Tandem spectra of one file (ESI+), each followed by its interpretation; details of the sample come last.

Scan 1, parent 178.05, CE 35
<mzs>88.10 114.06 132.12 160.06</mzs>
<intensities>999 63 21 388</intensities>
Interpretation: Composition C6H12NO3S+; not identified further. This scan alone may not settle the call. RT = 505 s

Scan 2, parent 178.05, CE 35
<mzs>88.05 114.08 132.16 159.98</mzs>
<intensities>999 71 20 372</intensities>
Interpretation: Ion formula probably C6H12NO3S+. This scan alone may not settle the call. Confidence 0.88. RT = 507 s

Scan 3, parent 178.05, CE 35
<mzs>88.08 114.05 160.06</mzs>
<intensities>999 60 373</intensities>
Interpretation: Ion formula probably C6H12NO3S+. This scan alone may not settle the call. RT = 510 s

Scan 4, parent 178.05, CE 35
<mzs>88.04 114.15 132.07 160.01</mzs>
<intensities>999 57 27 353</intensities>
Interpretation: Composition C6H12NO3S+; not identified further. This scan alone may not settle the call. RT = 511 s

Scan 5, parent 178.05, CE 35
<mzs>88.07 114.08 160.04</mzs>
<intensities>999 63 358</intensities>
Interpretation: Ion formula probably C6H12NO3S+. This scan alone may not settle the call. RT = 513 s

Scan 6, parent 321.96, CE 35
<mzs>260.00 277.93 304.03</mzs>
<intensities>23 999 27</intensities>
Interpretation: Reads as inorganic or metal-containing ion. Confidence 0.65. RT = 513 s

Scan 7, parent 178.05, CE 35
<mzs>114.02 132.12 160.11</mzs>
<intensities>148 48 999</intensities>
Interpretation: Composition C6H12NO3S+; not identified further. This scan alone may not settle the call. RT = 515 s

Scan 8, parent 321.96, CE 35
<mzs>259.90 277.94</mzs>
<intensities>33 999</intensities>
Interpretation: Reads as inorganic or metal-containing ion. Confidence 0.65. RT = 516 s

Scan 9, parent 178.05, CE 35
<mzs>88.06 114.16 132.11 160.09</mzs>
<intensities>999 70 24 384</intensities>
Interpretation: Composition C6H12NO3S+; not identified further. This scan alone may not settle the call. RT = 516 s

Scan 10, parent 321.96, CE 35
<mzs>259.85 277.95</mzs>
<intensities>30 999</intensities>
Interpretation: Reads as inorganic or metal-containing ion. Confidence 0.65. RT = 519 s

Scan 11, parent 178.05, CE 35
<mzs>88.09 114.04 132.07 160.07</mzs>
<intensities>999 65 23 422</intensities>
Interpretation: Ion formula probably C6H12NO3S+. This scan alone may not settle the call. RT = 520 s

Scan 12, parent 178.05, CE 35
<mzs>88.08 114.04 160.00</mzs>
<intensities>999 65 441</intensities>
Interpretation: Ion formula probably C6H12NO3S+. This scan alone may not settle the call. Confidence 0.83. RT = 521 s

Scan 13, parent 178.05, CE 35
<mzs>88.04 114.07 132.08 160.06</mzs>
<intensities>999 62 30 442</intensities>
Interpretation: Composition C6H12NO3S+; not identified further. Likely class: Carboxylic acids and derivatives. This scan alone may not settle the call. Confidence 0.95. RT = 524 s.
Ranked candidates for C6H11NO3S [M+H]+: 2-amino-3-prop-2-enylsulfinylpropanoic acid, C=CC[S+]([O-])CC(N)C(=O)O (0.48) | S-(1-Propenyl)-cysteine sulfoxide, CC=C[S+]([O-])CC(N)C(=O)O (0.09) | something else (0.43)

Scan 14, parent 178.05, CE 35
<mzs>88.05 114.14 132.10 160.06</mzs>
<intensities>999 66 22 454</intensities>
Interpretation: Ion formula probably C6H12NO3S+. This scan alone may not settle the call. RT = 525 s

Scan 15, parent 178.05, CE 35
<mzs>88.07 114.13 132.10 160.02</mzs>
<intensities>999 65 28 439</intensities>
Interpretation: Ion formula probably C6H12NO3S+. This scan alone may not settle the call. Confidence 0.83. RT = 527 s

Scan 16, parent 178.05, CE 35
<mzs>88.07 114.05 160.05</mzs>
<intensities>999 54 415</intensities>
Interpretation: Ion formula probably C6H12NO3S+. This scan alone may not settle the call. RT = 531 s

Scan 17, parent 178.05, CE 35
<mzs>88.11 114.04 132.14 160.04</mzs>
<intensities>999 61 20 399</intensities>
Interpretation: Ion formula probably C6H12NO3S+. This scan alone may not settle the call. RT = 533 s

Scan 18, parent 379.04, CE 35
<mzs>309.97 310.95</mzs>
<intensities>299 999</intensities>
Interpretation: Reads as inorganic or metal-containing ion. This scan alone may not settle the call. Confidence 0.78. RT = 543 s

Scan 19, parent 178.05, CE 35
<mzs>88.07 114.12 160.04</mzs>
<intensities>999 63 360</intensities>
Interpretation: Ion formula probably C6H12NO3S+. This scan alone may not settle the call. RT = 545 s

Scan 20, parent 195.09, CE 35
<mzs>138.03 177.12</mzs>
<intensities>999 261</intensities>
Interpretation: Ion formula probably C8H11N4O2+. Confidence 0.68. RT = 546 s

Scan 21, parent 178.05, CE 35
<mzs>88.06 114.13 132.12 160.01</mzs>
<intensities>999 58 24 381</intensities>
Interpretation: Ion formula probably C6H12NO3S+. This scan alone may not settle the call. RT = 549 s

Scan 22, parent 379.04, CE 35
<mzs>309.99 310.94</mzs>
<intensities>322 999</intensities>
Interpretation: Reads as inorganic or metal-containing ion. This scan alone may not settle the call. Confidence 0.78. RT = 556 s

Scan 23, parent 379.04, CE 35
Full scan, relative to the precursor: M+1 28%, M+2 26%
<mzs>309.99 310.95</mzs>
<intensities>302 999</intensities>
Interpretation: Reads as inorganic or metal-containing ion. This scan alone may not settle the call. Confidence 0.78. RT = 561 s

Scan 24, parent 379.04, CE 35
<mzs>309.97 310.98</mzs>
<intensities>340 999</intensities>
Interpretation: Reads as inorganic or metal-containing ion. This scan alone may not settle the call. Confidence 0.78. RT = 563 s

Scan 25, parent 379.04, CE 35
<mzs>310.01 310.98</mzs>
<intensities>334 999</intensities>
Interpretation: Reads as inorganic or metal-containing ion. This scan alone may not settle the call. Confidence 0.78. RT = 565 s

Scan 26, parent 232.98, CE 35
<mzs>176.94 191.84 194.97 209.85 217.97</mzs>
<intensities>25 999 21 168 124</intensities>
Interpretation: Reads as inorganic or metal-containing ion. Confidence 0.80. RT = 572 s

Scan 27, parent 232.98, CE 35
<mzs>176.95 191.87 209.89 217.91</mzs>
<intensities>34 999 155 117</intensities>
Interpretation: Reads as inorganic or metal-containing ion. Confidence 0.65. RT = 581 s

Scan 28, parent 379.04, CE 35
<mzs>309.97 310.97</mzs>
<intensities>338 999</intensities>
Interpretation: Reads as inorganic or metal-containing ion. This scan alone may not settle the call. Confidence 0.78. RT = 595 s

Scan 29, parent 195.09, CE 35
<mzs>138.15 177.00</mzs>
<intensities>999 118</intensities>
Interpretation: Ion formula probably C8H11N4O2+. This scan alone may not settle the call. RT = 596 s

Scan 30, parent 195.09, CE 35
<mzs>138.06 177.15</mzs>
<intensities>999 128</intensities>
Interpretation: Ion formula probably C8H11N4O2+. This scan alone may not settle the call. Confidence 0.73. RT = 598 s

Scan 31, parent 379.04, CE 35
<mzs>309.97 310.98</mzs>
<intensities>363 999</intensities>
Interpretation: Reads as inorganic or metal-containing ion. This scan alone may not settle the call. Confidence 0.78. RT = 598 s

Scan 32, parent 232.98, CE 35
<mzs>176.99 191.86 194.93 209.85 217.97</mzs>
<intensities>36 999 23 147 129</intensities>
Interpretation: Reads as inorganic or metal-containing ion. Confidence 0.65. RT = 605 s

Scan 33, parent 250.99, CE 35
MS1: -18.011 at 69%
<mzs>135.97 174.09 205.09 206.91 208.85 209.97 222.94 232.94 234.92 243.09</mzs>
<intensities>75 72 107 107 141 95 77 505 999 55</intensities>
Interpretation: Reads as inorganic or metal-containing ion. Confidence 0.65. RT = 646 s

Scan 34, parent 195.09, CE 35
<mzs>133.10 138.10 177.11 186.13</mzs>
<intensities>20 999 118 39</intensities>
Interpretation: Ion formula probably C8H11N4O2+. This scan alone may not settle the call. RT = 654 s

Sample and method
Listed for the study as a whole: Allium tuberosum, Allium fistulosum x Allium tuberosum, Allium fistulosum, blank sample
Acquired on: LTQ-FT (Thermo Fisher Scientific)
Sample: tissue: leaf; organism: Allium fistulosum; cultivar: Nissatonegi
Data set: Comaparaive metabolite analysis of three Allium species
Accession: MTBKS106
